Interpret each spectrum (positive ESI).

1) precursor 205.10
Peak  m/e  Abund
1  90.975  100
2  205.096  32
Likely inorganic or metal-containing ion. This scan alone may not settle the call. Elutes at 1.0 min.

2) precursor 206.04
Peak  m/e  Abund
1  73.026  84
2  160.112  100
Likely inorganic or metal-containing ion. This scan alone may not settle the call. Elutes at 0.7 min.

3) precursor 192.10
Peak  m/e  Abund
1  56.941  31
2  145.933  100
Likely inorganic or metal-containing ion. This scan alone may not settle the call. Elutes at 0.9 min.

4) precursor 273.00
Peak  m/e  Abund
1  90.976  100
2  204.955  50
Likely inorganic or metal-containing ion. Elutes at 0.9 min.

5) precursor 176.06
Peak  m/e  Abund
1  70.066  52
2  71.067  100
Likely inorganic or metal-containing ion. This scan alone may not settle the call. Elutes at 1.0 min.

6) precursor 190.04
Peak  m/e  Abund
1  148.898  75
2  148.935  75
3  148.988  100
Likely inorganic or metal-containing ion. This scan alone may not settle the call. Elutes at 0.9 min.

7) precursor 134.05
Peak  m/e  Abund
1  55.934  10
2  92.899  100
Likely inorganic or metal-containing ion. Elutes at 0.8 min.

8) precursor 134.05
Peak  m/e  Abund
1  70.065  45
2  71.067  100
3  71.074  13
Likely inorganic or metal-containing ion. This scan alone may not settle the call. Elutes at 1.0 min.

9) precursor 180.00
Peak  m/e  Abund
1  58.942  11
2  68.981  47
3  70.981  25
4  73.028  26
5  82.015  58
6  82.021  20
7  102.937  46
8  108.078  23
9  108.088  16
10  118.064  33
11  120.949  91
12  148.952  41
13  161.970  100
Likely inorganic or metal-containing ion. This scan alone may not settle the call. Elutes at 0.9 min.

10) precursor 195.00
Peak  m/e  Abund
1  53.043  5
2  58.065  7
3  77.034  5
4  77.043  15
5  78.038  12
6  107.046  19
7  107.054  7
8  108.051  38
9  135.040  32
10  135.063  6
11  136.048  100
Likely inorganic or metal-containing ion. This scan alone may not settle the call. Elutes at 0.8 min.

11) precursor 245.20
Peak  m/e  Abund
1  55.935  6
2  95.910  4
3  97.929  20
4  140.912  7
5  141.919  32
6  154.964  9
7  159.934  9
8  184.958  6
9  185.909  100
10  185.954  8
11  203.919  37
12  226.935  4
Likely inorganic or metal-containing ion. Elutes at 0.9 min.

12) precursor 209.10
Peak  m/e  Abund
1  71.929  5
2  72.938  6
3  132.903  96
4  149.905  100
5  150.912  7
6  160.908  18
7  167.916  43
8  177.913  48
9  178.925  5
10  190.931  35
Likely inorganic or metal-containing ion. Elutes at 0.8 min.

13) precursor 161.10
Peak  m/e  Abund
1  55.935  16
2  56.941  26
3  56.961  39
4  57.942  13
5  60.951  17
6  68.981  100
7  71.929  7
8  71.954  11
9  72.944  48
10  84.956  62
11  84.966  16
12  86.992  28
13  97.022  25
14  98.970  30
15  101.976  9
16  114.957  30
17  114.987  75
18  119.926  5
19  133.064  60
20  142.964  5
Likely inorganic or metal-containing ion. This scan alone may not settle the call. Elutes at 0.9 min.

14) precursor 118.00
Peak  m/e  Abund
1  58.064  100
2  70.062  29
Likely inorganic or metal-containing ion. This scan alone may not settle the call. Elutes at 1.0 min.

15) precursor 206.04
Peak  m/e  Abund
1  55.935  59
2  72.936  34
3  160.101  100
Likely inorganic or metal-containing ion. This scan alone may not settle the call. Elutes at 0.7 min.

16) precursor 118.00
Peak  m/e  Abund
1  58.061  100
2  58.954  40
Likely inorganic or metal-containing ion. This scan alone may not settle the call. Elutes at 1.0 min.

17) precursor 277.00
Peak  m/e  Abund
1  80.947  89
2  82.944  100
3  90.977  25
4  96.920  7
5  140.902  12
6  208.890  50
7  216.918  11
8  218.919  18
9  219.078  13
Likely inorganic or metal-containing ion. Elutes at 1.0 min.

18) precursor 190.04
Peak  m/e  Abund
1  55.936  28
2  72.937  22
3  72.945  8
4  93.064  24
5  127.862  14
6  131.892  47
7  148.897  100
Likely inorganic or metal-containing ion. Elutes at 0.8 min.

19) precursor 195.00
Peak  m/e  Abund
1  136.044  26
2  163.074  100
Likely inorganic or metal-containing ion. This scan alone may not settle the call. Elutes at 0.9 min.

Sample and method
Species: Mus musculus
Instrument: ABI Sciex 5600 TripleTOF
Preparation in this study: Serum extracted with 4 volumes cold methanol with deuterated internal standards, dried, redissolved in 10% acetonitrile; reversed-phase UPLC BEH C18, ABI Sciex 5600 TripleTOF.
Genotype: wild type
Treatment: none (chow diet)
Material: serum
Run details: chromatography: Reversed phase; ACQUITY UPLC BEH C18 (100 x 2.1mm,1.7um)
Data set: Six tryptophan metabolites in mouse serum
